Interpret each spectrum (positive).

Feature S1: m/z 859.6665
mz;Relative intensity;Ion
184.0736;147;C5H15NO4P+
599.4936;6;
623.5070;17;
762.5469;7;
777.5425;17;
777.5595;8;
799.4970;21;
799.5284;14;
841.6508;12;
856.9449;7;
859.6653;999;C51H92N2O6P+ (precursor)
Annotation?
Best ion formula, uncertain: C51H92N2O6P+. A better scan would help confirm this. Confidence 0.71. Retention 5.5 min.

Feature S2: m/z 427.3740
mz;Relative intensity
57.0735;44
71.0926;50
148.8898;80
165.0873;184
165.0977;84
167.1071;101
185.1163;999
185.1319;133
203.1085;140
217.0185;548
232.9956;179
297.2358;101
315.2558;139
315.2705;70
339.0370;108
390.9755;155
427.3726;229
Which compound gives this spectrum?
The ion is C26H51O4+. A better scan would help confirm this. Retention 5.5 min.

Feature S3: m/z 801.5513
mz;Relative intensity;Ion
203.1428;57;C14H19O+
219.1750;999;C15H23O+
219.8030;132;
728.4630;73;C44H62N3O6+
784.5248;337;C48H70N3O6+
801.5518;488;C48H73N4O6+ (precursor)
Identity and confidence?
Tentatively Irganox 3114, CC(C)(C)c1cc(Cn2c(=O)n(Cc3cc(C(C)(C)C)c(O)c(C(C)(C)C)c3)c(=O)n(Cc3cc(C(C)(C)C)c(O)c(C(C)(C)C)c3)c2=O)cc(C(C)(C)C)c1O (C48H69N3O6, [M+NH4]+). Likely class: Benzene and substituted derivatives. Confidence 0.66. Retention 5.6 min.
Chance of each structure for C48H69N3O6 [M+NH4]+: Irganox 3114, CC(C)(C)c1cc(Cn2c(=O)n(Cc3cc(C(C)(C)C)c(O)c(C(C)(C)C)c3)c(=O)n(Cc3cc(C(C)(C)C)c(O)c(C(C)(C)C)c3)c2=O)cc(C(C)(C)C)c1O: 0.66 | none of these: 0.34

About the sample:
Species: Homo sapiens
Study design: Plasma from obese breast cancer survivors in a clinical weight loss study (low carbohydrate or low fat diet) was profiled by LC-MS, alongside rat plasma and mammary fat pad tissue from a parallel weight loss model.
Material: plasma
Method: QTOF positive mode
Project: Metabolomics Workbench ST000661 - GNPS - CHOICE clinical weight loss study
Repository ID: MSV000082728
